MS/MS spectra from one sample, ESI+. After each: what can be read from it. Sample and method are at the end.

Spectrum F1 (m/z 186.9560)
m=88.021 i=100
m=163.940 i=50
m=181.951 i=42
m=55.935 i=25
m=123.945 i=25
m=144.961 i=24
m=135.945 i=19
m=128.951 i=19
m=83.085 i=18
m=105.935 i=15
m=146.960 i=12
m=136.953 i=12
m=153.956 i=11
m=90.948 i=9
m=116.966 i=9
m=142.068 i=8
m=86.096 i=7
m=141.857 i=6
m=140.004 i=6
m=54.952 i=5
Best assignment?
Likely inorganic or metal-containing ion. Retention time: 19.6 min.

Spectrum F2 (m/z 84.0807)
m=56.050 i=100 (C3H6N+ loss of C2H4)
m=84.081 i=45 (C5H10N+ precursor)
m=75.015 i=14
Which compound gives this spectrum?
Likely formula C5H9N ([M+H]+, ion C5H10N+). This scan alone may not settle the call. Retention time: 19.6 min.

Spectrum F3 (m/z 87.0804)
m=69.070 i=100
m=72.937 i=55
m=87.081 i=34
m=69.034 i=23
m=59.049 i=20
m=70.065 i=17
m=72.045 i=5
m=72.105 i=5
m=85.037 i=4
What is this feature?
Mass differences fit H2O to 69.070, C2H4 to 59.049. By mass alone: 69.070 C5H9+, 59.049 C3H7O+. Retention time: 19.5 min.

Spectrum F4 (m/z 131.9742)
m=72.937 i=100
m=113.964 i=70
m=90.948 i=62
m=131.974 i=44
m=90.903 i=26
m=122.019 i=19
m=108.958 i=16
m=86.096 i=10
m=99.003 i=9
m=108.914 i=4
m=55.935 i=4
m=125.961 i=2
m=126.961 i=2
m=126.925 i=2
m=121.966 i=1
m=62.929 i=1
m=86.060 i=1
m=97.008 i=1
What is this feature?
Likely inorganic or metal-containing ion. Retention time: 19.7 min.

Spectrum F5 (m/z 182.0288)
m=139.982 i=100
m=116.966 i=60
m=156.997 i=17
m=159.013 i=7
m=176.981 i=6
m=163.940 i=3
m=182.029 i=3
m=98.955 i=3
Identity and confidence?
Likely inorganic or metal-containing ion. Retention time: 19.5 min.

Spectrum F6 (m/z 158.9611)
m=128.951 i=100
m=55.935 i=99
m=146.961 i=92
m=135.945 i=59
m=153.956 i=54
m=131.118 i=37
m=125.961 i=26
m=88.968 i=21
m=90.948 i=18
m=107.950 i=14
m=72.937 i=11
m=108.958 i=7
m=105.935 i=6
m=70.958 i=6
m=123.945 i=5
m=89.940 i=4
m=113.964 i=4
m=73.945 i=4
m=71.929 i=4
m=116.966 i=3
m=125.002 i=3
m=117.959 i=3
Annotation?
Likely inorganic or metal-containing ion. Retention time: 19.6 min.

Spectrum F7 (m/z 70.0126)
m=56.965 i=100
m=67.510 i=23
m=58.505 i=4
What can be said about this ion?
Likely inorganic or metal-containing ion. This scan alone may not settle the call. Retention time: 19.7 min.

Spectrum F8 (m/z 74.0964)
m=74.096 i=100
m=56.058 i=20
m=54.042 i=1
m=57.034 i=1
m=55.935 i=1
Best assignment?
Ion formula C4H12N+; adduct and structure open. Retention time: 19.5 min.

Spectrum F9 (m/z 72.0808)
m=72.081 i=100 (C4H10N+ precursor)
m=55.055 i=60 (C4H7+ loss of NH3)
m=57.058 i=21
m=56.050 i=2 (C3H6N+ loss of CH4)
m=60.520 i=2
m=53.039 i=2
m=60.022 i=1
m=69.027 i=1
m=60.995 i=1
m=60.958 i=1
m=55.018 i=1
Which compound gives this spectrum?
Likely formula C4H9N ([M+H]+, ion C4H10N+). Retention time: 19.5 min.
Possible structures (probability): Pyrrolidine, C1CCNC1 as [M+H]+ (12%); 1-amino-2-methylpropan-2-ol, CC(C)(O)CN as [M+H-H2O]+ (5%); none of these (83%)

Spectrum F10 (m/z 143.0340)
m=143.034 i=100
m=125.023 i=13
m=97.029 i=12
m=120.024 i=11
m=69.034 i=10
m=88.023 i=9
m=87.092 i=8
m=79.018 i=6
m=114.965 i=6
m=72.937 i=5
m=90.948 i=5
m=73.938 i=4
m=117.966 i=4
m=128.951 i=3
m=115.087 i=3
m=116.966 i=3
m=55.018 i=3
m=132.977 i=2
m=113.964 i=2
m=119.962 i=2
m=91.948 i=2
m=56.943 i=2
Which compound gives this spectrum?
Likely formula C6H6O4 ([M+H]+, ion C6H7O4+). Retention time: 19.7 min.

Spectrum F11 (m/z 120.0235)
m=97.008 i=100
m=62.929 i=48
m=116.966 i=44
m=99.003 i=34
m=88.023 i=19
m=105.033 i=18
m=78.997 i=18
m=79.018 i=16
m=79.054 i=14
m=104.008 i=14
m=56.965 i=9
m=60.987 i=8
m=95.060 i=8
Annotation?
No confident match or formula. Retention time: 19.7 min.

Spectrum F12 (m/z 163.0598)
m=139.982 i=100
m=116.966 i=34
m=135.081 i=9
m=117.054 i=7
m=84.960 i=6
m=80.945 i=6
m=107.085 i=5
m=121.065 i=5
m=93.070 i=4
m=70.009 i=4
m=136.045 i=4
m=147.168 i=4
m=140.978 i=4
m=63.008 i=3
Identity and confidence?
Ion formula C6H11O5+; adduct and structure open. This ion alone may not settle the call. Much of the strong signal is not assigned to this ion. Retention time: 19.6 min.

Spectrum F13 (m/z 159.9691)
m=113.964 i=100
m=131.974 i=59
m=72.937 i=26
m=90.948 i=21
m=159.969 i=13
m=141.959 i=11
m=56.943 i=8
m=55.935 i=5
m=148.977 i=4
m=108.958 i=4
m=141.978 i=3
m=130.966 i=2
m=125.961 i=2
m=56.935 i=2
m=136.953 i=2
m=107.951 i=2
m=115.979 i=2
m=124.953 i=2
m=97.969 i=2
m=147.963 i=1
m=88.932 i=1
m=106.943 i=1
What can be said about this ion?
Likely inorganic or metal-containing ion. Retention time: 19.6 min.

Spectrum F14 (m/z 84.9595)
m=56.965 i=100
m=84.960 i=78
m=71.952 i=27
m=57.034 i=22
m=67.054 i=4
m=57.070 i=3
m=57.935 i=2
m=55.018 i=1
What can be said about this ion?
Likely inorganic or metal-containing ion. Retention time: 19.5 min.

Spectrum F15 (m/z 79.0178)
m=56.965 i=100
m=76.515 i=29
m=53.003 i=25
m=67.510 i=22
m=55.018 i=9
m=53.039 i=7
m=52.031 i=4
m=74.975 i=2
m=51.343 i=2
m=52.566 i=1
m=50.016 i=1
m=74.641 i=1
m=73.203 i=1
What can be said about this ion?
Ion formula C5H3O+; adduct and structure open. Possibly formed in the source. Much of the strong signal is not assigned to this ion. Retention time: 19.5 min.

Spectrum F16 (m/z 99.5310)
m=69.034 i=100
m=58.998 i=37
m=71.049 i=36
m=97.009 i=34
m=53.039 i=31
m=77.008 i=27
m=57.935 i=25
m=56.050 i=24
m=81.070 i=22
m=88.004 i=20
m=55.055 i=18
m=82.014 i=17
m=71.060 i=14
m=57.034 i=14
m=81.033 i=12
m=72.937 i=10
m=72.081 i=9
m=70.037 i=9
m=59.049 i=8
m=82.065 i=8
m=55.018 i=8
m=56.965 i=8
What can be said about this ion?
No annotation. Retention time: 19.6 min.

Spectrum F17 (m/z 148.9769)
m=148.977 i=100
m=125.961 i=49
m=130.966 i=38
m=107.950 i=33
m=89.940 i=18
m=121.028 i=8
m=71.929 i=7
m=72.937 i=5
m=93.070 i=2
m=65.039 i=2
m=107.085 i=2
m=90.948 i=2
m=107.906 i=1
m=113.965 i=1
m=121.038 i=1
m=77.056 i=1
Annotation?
Likely inorganic or metal-containing ion. Retention time: 19.7 min.

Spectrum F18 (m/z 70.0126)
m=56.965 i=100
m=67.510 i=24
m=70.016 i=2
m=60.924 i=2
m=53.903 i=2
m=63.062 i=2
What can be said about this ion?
Likely inorganic or metal-containing ion. This scan alone may not settle the call. Retention time: 19.5 min.

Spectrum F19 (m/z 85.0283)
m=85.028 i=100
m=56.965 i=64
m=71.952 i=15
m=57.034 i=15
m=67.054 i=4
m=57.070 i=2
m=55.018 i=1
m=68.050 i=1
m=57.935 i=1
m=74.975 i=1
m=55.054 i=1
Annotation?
Likely formula C4H4O2 ([M+H]+, ion C4H5O2+). Retention time: 19.6 min.

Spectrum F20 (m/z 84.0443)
m=84.044 i=100 (C4H6NO+ precursor)
m=56.050 i=24 (C3H6N+ loss of CO)
m=69.768 i=3
m=79.680 i=3
Annotation?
Likely formula C4H5NO ([M+H]+, ion C4H6NO+). This scan alone may not settle the call. Retention time: 19.6 min.
Possible structures for C4H5NO [M+H]+ (probability): 3-methylideneazetidin-2-one, C=C1CNC1=O (6%); allyl isocyanate, C=CCN=C=O (4%); none of these (90%)

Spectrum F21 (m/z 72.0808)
m=72.081 i=100 (C4H10N+ precursor)
m=55.055 i=57 (C4H7+ loss of NH3)
m=57.058 i=22
m=53.039 i=3
m=56.050 i=3 (C3H6N+ loss of CH4)
m=60.520 i=2
m=69.525 i=1
m=60.958 i=1
m=69.027 i=1
m=55.935 i=1
m=63.050 i=1
What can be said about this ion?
Likely formula C4H9N ([M+H]+, ion C4H10N+). Retention time: 19.7 min.
Possible structures (probability): Pyrrolidine, C1CCNC1 as [M+H]+ (25%); 1-amino-2-methylpropan-2-ol, CC(C)(O)CN as [M+H-H2O]+ (5%); none of these (70%)

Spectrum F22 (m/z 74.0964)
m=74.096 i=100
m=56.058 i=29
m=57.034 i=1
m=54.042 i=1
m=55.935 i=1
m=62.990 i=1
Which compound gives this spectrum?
Ion formula C4H12N+; adduct and structure open. Retention time: 19.7 min.

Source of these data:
Species: Homo sapiens
Material: serum
Method: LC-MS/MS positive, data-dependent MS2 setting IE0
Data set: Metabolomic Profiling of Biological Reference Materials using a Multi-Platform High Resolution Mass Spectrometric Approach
Tags: Metabolomics, Biofluid
Repository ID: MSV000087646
